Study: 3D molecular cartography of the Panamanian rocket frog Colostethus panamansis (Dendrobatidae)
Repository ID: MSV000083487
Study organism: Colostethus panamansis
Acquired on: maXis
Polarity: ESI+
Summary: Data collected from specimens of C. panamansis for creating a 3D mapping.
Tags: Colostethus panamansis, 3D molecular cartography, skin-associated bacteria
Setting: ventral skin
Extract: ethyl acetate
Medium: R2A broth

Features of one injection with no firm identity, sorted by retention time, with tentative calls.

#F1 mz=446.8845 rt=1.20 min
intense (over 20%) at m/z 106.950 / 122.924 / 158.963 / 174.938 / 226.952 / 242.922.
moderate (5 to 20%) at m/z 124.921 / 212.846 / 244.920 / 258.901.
Reads as inorganic or metal-containing ion. (p = 0.80)

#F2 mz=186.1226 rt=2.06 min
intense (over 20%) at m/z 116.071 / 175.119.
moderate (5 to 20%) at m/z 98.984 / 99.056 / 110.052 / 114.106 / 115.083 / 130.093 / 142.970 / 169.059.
Small ions: 116.071 C5H10NO2+, 99.056 C4H7N2O+.

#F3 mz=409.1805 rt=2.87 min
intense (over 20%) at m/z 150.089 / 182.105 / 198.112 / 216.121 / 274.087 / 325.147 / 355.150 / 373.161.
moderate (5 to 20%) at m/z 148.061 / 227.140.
Mass differences fit 2 H2O to 373.161, 3 H2O to 355.150. Candidate ion formulas, none certain: C20H29N2O5S+ (96% of fragment height).

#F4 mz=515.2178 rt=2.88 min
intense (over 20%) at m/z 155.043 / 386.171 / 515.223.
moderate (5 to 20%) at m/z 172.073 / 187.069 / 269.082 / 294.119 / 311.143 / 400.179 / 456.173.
Mass differences fit C5H7NO3 to 386.171.

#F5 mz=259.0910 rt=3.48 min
intense (over 20%) at m/z 149.071 [C8H9N2O+] / 167.081 [C8H11N2O2+] / 195.076 [C9H11N2O3+] / 196.080 / 197.093 [C9H13N2O3+] / 213.089 [C9H13N2O4+] / 225.122 / 241.084 [C10H13N2O5+] / 259.091 [C10H15N2O6+ (precursor)].
moderate (5 to 20%) at m/z 130.088.
Tentative composition C10H15N2O6+. (p = 0.52)

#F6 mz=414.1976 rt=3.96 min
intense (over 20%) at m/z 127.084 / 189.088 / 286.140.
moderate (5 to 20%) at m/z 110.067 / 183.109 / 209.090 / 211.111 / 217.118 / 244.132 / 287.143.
Unassigned.

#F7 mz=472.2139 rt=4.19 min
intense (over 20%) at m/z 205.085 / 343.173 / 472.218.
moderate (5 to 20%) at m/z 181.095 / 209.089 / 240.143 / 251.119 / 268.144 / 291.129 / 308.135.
Mass differences fit C5H7NO3 to 343.173.

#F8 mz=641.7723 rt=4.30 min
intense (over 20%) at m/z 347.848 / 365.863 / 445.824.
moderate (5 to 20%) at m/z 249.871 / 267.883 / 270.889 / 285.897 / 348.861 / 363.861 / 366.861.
Reads as inorganic or metal-containing ion. (p = 0.80)

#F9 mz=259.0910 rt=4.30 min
intense (over 20%) at m/z 98.984 / 100.079 / 121.077 [C7H9N2+] / 128.072 [C6H10NO2+] / 149.071 [C8H9N2O+] / 150.072 / 167.080 [C8H11N2O2+] / 195.075 [C9H11N2O3+] / 213.084 / 259.090 [C10H15N2O6+ (precursor)].
C10H15N2O6+; most likely C10H14N2O6 as [M+H]+. No structure assigned. A better scan would help confirm this. (p = 0.71)

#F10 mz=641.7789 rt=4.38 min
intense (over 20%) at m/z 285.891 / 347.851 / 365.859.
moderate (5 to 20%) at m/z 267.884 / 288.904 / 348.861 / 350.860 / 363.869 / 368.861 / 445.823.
Reads as inorganic or metal-containing ion. (p = 0.80)

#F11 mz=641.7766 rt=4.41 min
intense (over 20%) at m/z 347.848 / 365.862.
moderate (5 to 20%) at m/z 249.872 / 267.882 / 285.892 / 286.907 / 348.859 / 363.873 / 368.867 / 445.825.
Reads as inorganic or metal-containing ion. (p = 0.80)

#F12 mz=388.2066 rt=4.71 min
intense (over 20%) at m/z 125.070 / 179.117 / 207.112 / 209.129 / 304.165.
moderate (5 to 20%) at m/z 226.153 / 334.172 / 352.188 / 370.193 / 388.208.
Mass differences fit H2O to 370.193, 2 H2O to 352.188, 3 H2O to 334.172, C6H10O5 to 226.153. Candidate ion formulas, none certain: C17H30N3O7+ (95% of fragment height).

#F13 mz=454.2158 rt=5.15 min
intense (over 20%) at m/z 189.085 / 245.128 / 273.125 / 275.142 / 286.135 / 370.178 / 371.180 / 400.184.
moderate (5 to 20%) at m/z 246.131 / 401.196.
Mass differences fit 3 H2O to 400.184. Candidate ion formulas, none certain: C25H32N3O3S+ (95% of fragment height).

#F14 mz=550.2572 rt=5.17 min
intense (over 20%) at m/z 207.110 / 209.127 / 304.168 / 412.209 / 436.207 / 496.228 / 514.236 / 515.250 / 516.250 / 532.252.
Mass differences fit 2 H2O to 514.236, 3 H2O to 496.228.

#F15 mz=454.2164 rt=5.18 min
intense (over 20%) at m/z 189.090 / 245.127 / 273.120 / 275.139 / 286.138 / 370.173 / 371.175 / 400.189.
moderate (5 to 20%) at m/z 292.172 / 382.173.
Candidate ion formulas, none certain: C21H32N3O8+ (100% of fragment height).

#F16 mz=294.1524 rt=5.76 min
intense (over 20%) at m/z 212.130 [C11H18NO3+] / 230.137 [C11H20NO4+] / 258.136 [C12H20NO5+] / 276.139.
moderate (5 to 20%) at m/z 159.001 / 167.092 [C6H15O5+] / 168.101 [C9H14NO2+] / 179.116 / 213.128 / 217.108 [C10H17O5+].
C12H24NO7+; most likely C12H23NO7 as [M+H]+. No structure assigned. A better scan would help confirm this. (p = 0.73)

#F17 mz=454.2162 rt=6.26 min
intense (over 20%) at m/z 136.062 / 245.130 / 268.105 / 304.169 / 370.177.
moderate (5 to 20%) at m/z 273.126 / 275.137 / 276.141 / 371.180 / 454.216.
Candidate ion formulas, none certain: C25H32N3O3S+ (94% of fragment height).

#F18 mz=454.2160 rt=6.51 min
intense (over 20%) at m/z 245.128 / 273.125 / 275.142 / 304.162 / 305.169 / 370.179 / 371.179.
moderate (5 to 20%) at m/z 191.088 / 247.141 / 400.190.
Candidate ion formulas, none certain: C25H32N3O3S+ (100% of fragment height).

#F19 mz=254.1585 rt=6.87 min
intense (over 20%) at m/z 167.116 / 195.112 [C10H15N2O2+].
moderate (5 to 20%) at m/z 122.093 [C3H12N3O2+] / 125.069 / 196.119 [C8H14N5O+] / 254.162 [C11H20N5O2+ (precursor)].
faint (up to 5%) at m/z 98.058 / 127.089 / 155.081 [C7H11N2O2+] / 237.133 [C11H17N4O2+].
C11H20N5O2+; most likely C11H19N5O2 as [M+H]+. No structure assigned. A better scan would help confirm this. (p = 0.77).
Possible structures for C11H19N5O2 [M+H]+ (probability): 47% Verpacamide A, NC(N)=NCCCC1NC(=O)C2CCCN2C1=O; 53% not listed

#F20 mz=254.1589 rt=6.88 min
intense (over 20%) at m/z 167.118 [C9H15N2O+] / 195.113 [C10H15N2O2+].
moderate (5 to 20%) at m/z 125.070 [C6H9N2O+] / 196.114 / 254.157.
faint (up to 5%) at m/z 155.083 [C7H11N2O2+] / 168.119 / 194.124.
Tentatively Verpacamide A, NC(N)=NCCCC1NC(=O)C2CCCN2C1=O or a related isomer (C11H19N5O2, [M+H]+). A better scan would help confirm this. (p = 0.51).
Possible structures for C11H19N5O2 [M+H]+ (probability): 51% Verpacamide A, NC(N)=NCCCC1NC(=O)C2CCCN2C1=O; 49% not listed

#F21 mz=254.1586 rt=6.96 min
intense (over 20%) at m/z 167.118 [C9H15N2O+] / 195.113 [C10H15N2O2+].
moderate (5 to 20%) at m/z 125.071 [C6H9N2O+] / 196.116 / 254.161 [C11H20N5O2+ (precursor)].
faint (up to 5%) at m/z 154.070 / 194.127 [C10H16N3O+] / 237.134.
C11H20N5O2+; most likely C11H19N5O2 as [M+H]+. No structure assigned. A better scan would help confirm this. (p = 0.76).
Possible structures for C11H19N5O2 [M+H]+ (probability): 47% Verpacamide A, NC(N)=NCCCC1NC(=O)C2CCCN2C1=O; 53% not listed

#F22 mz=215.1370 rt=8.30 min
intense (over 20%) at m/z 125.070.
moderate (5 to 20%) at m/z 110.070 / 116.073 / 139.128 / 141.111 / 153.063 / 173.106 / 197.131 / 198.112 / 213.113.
Candidate ion formulas, none certain: C10H19N2O3+ (43% of fragment height).

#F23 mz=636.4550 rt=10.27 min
intense (over 20%) at m/z 495.436 / 496.447.
moderate (5 to 20%) at m/z 95.088 / 102.061 / 211.208 [C14H27O+] / 212.206 / 259.106 / 307.182 / 309.158 / 423.142.
Tentative composition C33H67NO8P+. Class: Glycerophospholipids. (p = 0.74)

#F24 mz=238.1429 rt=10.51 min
intense (over 20%) at m/z 178.124 [C11H16NO+] / 238.145 [C13H20NO3+ (precursor)].
moderate (5 to 20%) at m/z 109.067 [C7H9O+] / 136.111 [C9H14N+] / 148.072 / 150.127 [C10H16N+] / 165.053 [C9H9O3+] / 179.124.
faint (up to 5%) at m/z 131.036 / 181.098.
C13H20NO3+; most likely C13H19NO3 as [M+H]+. No structure assigned. A better scan would help confirm this. (p = 0.80)

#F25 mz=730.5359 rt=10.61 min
intense (over 20%) at m/z 589.528 [C35H74O4P+] / 590.529.
moderate (5 to 20%) at m/z 95.086 [C7H11+] / 167.979 / 184.069 / 251.237 [C17H31O+] / 325.270 / 367.175 / 728.289 / 728.424.
Tentative composition C40H77NO8P+.

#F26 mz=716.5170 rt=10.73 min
intense (over 20%) at m/z 575.505 [C37H67O4+] / 576.505 / 577.514.
moderate (5 to 20%) at m/z 121.102 [C9H13+] / 237.224 [C16H29O+] / 265.252 [C18H33O+] / 280.270 / 311.256 [C19H35O3+] / 550.504 [C38H64NO+] / 578.519.
Tentative composition C39H75NO8P+. (p = 0.81)

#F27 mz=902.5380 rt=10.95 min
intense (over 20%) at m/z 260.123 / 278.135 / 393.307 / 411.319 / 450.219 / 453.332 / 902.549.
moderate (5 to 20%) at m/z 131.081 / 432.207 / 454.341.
No confident match or formula.

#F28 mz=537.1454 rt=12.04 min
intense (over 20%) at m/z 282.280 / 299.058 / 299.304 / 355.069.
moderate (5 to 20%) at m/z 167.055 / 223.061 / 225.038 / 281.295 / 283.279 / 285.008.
Reads as siloxane background ion. A better scan would help confirm this. (p = 0.89)

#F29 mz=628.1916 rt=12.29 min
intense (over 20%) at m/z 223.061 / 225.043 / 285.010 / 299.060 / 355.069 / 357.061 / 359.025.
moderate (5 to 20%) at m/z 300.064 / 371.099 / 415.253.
Reads as siloxane background ion. (p = 0.95)

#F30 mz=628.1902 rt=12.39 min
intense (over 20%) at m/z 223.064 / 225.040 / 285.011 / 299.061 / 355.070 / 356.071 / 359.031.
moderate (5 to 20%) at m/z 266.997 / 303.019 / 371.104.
Reads as siloxane background ion. (p = 0.95)

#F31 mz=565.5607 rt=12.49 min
intense (over 20%) at m/z 281.295 [C18H37N2+] / 282.278 [C18H36NO+] / 299.306 [C18H39N2O+] / 309.331 / 310.309 [C20H40NO+] / 311.312.
moderate (5 to 20%) at m/z 201.102 / 283.281 / 327.336 [C20H43N2O+] / 565.560 [C36H73N2O2+ (precursor)].
Tentatively N-[2-(hexadecanoylamino)ethyl]octadecanamide, CCCCCCCCCCCCCCCCCC(=O)NCCNC(=O)CCCCCCCCCCCCCCC or a related isomer (C36H72N2O2, [M+H]+). A better scan would help confirm this. (p = 0.67).
Possible structures for C36H72N2O2 [M+H]+ (probability): 67% N-[2-(hexadecanoylamino)ethyl]octadecanamide, CCCCCCCCCCCCCCCCCC(=O)NCCNC(=O)CCCCCCCCCCCCCCC; 33% not listed

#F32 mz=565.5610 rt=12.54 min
intense (over 20%) at m/z 282.278 [C18H36NO+] / 310.310 [C20H40NO+].
moderate (5 to 20%) at m/z 249.032 / 281.300 / 283.277 [C17H35N2O+] / 299.302 / 311.308 [C19H39N2O+] / 327.334 [C20H43N2O+] / 328.342 / 339.344.
[M+H]+ of C36H72N2O2; probably N-[2-(hexadecanoylamino)ethyl]octadecanamide, CCCCCCCCCCCCCCCCCC(=O)NCCNC(=O)CCCCCCCCCCCCCCC or a near isomer. Class: Fatty Acyls. A better scan would help confirm this. (p = 0.72).
Possible structures for C36H72N2O2 [M+H]+ (probability): 72% N-[2-(hexadecanoylamino)ethyl]octadecanamide, CCCCCCCCCCCCCCCCCC(=O)NCCNC(=O)CCCCCCCCCCCCCCC; 28% not listed

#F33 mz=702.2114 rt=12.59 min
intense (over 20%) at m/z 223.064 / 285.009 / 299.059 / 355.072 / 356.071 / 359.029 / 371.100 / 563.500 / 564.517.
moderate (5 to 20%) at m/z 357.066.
Reads as siloxane background ion. A better scan would help confirm this. (p = 0.90)

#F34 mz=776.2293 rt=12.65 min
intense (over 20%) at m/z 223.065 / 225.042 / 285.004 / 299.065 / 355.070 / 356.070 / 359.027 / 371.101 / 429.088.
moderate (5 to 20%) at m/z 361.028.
Reads as siloxane background ion. (p = 0.95)
